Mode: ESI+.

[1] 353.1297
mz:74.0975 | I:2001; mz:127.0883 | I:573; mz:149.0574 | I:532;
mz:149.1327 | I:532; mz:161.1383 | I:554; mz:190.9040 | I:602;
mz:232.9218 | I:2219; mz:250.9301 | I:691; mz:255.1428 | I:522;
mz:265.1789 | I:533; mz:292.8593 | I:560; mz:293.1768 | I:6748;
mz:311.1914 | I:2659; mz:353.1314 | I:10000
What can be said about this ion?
Tentative composition C23H22KO+. This ion alone may not settle the call. RT 1.5 min.

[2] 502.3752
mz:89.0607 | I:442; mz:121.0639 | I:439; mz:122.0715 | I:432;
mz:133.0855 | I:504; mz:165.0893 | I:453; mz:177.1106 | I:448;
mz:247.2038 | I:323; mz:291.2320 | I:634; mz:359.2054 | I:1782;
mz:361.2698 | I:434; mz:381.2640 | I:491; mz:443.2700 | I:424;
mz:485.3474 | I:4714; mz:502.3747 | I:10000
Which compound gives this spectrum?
Assigned ions: 485.3474 C27H49O7+, 359.2054 C18H31O7+, 247.2038 C17H27O+, 165.0893 C10H13O2+, 121.0639 C8H9O+. C27H52NO7+; most likely C27H48O7 as [M+NH4]+. No structure assigned. Class: Benzene and substituted derivatives. (p = 0.88). RT 1.6 min.
Possible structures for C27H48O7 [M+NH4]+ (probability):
  CCCCCCC(C)(C)c1ccc(OCCOCCOCCOCCOCCOCCO)cc1 (13%)
  CCCCCCCCCc1ccc(OCCOCCOCCOCCOCCOCCO)cc1 (12%)
  not listed (75%)

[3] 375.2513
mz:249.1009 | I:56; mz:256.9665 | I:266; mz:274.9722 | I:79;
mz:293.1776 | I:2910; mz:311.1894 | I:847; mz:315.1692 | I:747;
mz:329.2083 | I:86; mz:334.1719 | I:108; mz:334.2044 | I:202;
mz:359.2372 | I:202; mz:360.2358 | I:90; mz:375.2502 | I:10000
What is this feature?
Composition C21H36NaO4+; not identified further. This ion alone may not settle the call. RT 1.6 min.

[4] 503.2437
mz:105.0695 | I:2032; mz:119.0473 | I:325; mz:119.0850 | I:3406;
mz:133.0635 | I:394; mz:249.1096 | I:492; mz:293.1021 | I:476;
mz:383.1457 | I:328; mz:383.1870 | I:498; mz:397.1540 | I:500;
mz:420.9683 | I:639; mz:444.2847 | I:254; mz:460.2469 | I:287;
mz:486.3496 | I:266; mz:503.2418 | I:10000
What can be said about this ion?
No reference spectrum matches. No formula scored well. Low-mass fragments fit 119.0850 C9H11+, 105.0695 C8H9+. RT 1.7 min.

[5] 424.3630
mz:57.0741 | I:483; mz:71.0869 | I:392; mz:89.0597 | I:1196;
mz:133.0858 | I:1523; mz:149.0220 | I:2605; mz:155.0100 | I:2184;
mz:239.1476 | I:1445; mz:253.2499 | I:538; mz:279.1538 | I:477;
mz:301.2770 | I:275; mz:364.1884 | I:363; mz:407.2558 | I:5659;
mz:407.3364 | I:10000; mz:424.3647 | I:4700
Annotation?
Main product ions: 407.3364 C22H47O6+, 239.1476 C10H23O6+. [M+NH4]+ of C22H46O6; probably Laureth-5, CCCCCCCCCCCCOCCOCCOCCOCCOCCO or a near isomer. Class: Organooxygen compounds. (p = 0.76). RT 1.8 min.
Possible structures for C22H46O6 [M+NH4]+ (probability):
  Laureth-5, CCCCCCCCCCCCOCCOCCOCCOCCOCCO (76%)
  CCCCCCCC(C)CCCOCCOCCOCCOCCOCCO (4%)
  CCCCCCCCCC(C)COCCOCCOCCOCCOCCO (4%)
  CCCCCCCCC(C)CCOCCOCCOCCOCCOCCO (3%)
  not listed (13%)

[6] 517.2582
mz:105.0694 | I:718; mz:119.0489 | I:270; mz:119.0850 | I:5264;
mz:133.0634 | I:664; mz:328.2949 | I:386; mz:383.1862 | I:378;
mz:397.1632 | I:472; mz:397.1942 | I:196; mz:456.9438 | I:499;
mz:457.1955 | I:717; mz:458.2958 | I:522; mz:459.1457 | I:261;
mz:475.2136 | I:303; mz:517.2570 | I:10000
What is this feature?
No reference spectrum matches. No formula scored well. Low-mass fragments fit 119.0850 C9H11+, 105.0694 C8H9+. RT 1.9 min.

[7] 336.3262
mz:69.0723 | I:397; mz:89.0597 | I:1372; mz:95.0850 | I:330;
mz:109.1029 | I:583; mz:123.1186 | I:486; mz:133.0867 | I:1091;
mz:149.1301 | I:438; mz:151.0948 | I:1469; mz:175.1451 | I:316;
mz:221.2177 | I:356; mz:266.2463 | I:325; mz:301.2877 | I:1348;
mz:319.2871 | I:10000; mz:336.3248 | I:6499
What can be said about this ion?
Tentative composition C22H42NO+. RT 2.0 min.

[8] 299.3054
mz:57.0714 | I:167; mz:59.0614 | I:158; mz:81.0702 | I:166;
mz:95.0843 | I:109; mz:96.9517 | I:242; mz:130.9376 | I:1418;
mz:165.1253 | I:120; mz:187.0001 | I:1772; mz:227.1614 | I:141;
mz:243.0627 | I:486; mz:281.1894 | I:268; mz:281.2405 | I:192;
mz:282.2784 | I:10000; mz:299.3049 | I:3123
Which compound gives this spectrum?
C18H39N2O+; most likely C18H38N2O as [M+H]+. No structure assigned. (p = 0.70). RT 2.2 min.
Possible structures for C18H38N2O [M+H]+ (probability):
  N-(2-aminoethyl)hexadecanamide, CCCCCCCCCCCCCCCC(=O)NCCN (25%)
  CCCCCCCCCCCCCCC(=O)NCCCN (in silico) (7%)
  not listed (68%)

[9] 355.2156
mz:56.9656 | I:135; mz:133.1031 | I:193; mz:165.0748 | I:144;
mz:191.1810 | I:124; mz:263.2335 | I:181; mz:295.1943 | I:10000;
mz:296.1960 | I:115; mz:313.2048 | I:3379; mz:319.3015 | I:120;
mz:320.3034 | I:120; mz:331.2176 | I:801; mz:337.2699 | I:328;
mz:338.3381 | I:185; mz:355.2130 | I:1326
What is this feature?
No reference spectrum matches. No formula scored well. Neutral losses: C2H2O to 313.2048, C2H4O2 to 295.1943. RT 2.3 min.

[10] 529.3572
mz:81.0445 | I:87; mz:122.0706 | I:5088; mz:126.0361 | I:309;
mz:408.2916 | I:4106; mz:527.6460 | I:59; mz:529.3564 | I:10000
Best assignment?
Peaks explained: 408.2916 C24H42NO2S+, 126.0361 C6H8NS+, 122.0706 C6H8N3+. C30H49N4O2S+; most likely C30H49N4O2S as [M]+. No structure assigned. (p = 0.88). RT 2.3 min.
Possible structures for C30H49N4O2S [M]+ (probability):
  CCCCCCCCC=CCCCCCCCC(=O)OCCc1sc[n+](Cc2cnc(C)nc2N)c1C (in silico) (14%)
  not listed (86%)

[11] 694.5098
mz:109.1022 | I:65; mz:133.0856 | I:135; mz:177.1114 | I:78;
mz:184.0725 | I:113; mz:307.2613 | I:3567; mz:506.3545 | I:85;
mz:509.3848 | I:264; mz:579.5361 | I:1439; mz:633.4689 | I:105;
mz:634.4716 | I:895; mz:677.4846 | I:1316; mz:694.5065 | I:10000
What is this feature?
Tentative composition C34H73NNaO11+. This ion alone may not settle the call. RT 2.4 min.

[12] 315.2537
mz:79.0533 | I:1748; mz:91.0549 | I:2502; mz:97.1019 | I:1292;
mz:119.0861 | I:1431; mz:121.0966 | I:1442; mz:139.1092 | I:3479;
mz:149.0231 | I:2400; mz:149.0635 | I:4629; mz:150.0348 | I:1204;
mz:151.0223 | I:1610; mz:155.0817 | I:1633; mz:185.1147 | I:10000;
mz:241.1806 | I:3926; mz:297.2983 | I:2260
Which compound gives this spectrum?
Main product ions: 241.1806 C14H25O3+, 91.0549 C7H7+, 79.0533 C6H7+. Composition C18H35O4+; not identified further. RT 2.4 min.

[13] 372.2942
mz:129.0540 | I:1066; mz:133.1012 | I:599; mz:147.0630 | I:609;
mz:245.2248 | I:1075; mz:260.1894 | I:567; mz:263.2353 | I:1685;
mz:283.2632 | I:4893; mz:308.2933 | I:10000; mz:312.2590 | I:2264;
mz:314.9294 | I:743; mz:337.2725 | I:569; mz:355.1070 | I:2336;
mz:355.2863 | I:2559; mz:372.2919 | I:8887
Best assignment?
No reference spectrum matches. Candidate ion formulas, none certain: C21H42NO2S+ 0.34. Low-mass fragments fit 133.1012 C10H13+. RT 2.4 min.

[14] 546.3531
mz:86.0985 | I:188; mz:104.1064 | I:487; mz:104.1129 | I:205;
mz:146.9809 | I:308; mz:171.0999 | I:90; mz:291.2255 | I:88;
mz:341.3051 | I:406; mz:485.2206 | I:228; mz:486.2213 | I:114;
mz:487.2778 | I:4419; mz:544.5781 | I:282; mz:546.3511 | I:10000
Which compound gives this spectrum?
Fragments: 487.2778 C23H45NaO7P+, 104.1064 C5H14NO+. Likely the lipid LPC 18:0 (C26H54NO7P, [M+Na]+). (p = 0.73). RT 2.5 min.

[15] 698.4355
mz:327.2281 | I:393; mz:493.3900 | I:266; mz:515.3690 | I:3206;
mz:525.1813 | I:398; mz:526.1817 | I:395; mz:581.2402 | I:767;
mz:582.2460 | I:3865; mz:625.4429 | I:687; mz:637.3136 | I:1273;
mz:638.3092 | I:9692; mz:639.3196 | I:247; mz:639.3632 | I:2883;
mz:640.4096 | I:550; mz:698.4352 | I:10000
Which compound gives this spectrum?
Tentative composition C35H66NNaO9P+. A better scan would help confirm this. RT 2.5 min.

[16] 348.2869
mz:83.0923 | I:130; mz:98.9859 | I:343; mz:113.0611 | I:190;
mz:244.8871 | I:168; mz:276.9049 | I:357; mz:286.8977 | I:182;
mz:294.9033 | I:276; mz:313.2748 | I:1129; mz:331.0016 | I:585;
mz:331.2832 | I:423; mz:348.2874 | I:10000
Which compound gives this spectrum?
Tentative composition C20H39NNaO2+. This ion alone may not settle the call. RT 2.5 min.

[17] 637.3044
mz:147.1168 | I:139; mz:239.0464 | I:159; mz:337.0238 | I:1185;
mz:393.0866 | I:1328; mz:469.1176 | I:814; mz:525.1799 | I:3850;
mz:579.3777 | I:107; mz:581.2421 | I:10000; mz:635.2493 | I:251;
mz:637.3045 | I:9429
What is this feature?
Tentative composition C33H51O8P2+. This ion alone may not settle the call. (p = 0.76). RT 2.5 min.

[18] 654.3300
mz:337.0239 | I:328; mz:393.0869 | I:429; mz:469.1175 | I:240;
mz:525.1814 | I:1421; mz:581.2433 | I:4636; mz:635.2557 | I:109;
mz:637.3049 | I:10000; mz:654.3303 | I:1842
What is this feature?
Tentatively CC(C)(C)c1ccc(OP2(=O)OCC3(CO2)COP(=O)(Oc2ccc(C(C)(C)C)cc2C(C)(C)C)OC3)c(C(C)(C)C)c1 (C33H50O8P2, [M+NH4]+). (p = 0.63). RT 2.5 min.
Possible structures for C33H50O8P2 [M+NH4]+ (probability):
  CC(C)(C)c1ccc(OP2(=O)OCC3(CO2)COP(=O)(Oc2ccc(C(C)(C)C)cc2C(C)(C)C)OC3)c(C(C)(C)C)c1 (63%)
  not listed (37%)

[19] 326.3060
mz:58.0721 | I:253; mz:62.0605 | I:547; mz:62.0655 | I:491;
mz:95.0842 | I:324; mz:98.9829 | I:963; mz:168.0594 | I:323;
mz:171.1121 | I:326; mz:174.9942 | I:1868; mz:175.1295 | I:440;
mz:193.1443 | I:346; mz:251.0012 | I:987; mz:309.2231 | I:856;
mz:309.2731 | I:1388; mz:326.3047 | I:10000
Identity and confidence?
Tentative composition C20H40NO2+. RT 2.6 min.

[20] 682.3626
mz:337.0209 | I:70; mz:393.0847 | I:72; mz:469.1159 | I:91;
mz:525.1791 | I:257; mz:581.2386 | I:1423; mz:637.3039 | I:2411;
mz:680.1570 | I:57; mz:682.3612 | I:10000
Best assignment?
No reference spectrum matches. Candidate ion formulas, none certain: C31H56NO15+ 0.30. Neutral losses: C2H7N to 637.3039. RT 2.6 min.

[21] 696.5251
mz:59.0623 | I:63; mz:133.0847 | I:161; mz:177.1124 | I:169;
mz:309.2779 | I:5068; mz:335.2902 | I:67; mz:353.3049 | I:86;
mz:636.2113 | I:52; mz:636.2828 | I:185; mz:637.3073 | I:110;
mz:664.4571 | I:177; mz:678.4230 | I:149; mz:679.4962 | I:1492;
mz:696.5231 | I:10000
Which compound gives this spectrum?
Fragment formulas: 679.4962 C36H71O11+, 309.2779 C20H37O2+. [M+NH4]+ of C36H70O11; a weak lead is CCCCCCCCC=CCCCCCCCC(=O)OCCOCCOCCOCCOCCOCCOCCOCCOCCO or something close to it. (p = 0.59). RT 2.9 min.
Possible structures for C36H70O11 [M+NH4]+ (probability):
  CCCCCCCCC=CCCCCCCCC(=O)OCCOCCOCCOCCOCCOCCOCCOCCOCCO (59%)
  not listed (41%)

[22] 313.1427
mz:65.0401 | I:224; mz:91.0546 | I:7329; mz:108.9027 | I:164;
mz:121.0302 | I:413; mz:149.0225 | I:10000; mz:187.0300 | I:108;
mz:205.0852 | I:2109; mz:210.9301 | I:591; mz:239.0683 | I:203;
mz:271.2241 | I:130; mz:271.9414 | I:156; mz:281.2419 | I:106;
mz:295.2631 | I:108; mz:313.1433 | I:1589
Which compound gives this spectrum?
[M+H]+ of C19H20O4; a weak lead is Benzyl butyl phthalate, CCCCOC(=O)c1ccccc1C(=O)OCc1ccccc1 or something close to it. (p = 0.51). RT 3.0 min.
Possible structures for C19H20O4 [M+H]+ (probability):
  Benzyl butyl phthalate, CCCCOC(=O)c1ccccc1C(=O)OCc1ccccc1 (51%)
  not listed (49%)

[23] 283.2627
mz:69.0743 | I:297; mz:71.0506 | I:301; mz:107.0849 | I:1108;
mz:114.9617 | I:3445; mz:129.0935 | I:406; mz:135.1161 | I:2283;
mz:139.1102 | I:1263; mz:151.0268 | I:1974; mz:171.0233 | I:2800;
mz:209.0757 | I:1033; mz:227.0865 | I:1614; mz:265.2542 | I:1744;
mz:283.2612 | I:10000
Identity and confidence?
Tentative composition C18H35O2+. RT 3.0 min.

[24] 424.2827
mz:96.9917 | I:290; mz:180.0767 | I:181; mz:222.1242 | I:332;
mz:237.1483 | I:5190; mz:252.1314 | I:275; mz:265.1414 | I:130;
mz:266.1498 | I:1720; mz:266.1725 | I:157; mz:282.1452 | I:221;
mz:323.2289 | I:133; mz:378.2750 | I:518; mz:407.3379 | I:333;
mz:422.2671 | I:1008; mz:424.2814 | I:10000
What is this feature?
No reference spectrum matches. Candidate ion formulas, none certain: C20H43NO6P+ 0.31. RT 3.0 min.

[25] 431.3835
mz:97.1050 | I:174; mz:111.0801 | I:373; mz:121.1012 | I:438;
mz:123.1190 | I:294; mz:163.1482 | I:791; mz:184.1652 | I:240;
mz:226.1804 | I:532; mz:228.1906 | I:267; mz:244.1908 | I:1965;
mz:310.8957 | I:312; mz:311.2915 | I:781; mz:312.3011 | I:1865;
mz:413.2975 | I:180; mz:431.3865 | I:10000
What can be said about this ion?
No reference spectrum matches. Candidate ion formulas, none certain: C24H51N2O4+ 0.64. Low-mass fragments fit 163.1482 C12H19+, 121.1012 C9H13+. RT 3.1 min.

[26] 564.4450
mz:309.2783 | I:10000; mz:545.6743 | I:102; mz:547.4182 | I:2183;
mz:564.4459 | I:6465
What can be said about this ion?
Tentative composition C30H62NO8+. (p = 0.73). RT 3.1 min.

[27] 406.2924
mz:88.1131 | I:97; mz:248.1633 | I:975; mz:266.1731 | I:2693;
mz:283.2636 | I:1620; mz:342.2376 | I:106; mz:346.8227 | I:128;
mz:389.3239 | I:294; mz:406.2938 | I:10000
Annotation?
Tentative composition C22H41NNaO4+. (p = 0.69). RT 3.1 min.

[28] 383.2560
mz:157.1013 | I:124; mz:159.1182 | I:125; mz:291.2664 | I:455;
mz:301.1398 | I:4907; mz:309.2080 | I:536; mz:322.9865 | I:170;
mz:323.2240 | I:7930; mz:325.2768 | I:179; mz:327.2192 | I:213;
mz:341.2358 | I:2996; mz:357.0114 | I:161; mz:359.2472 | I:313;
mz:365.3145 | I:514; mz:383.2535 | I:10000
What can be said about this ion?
Composition C20H40KO4+; not identified further. This ion alone may not settle the call. Much of the strong signal is not assigned to this ion. RT 3.1 min.

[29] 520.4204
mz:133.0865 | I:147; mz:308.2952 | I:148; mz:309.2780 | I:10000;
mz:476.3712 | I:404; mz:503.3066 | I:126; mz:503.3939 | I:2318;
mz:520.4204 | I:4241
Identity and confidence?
C28H58NO7+; most likely C28H54O7 as [M+NH4]+. No structure assigned. Much of the strong signal is not assigned to this ion. RT 3.2 min.

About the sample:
Source: Homo sapiens
Method: QTOF positive mode
Dose: 200 uM
Treatment: oleic acid
Medium: delipidated serum DMEM
Strain: Huh7 Lok cell line
Material: cells
Genotype: GCKR P446L variant overexpression
Time: 24 h
Dataset: Metabolomics Workbench ST000685 - GNPS - Lipidomics analysis for human liver cell lines
Accession: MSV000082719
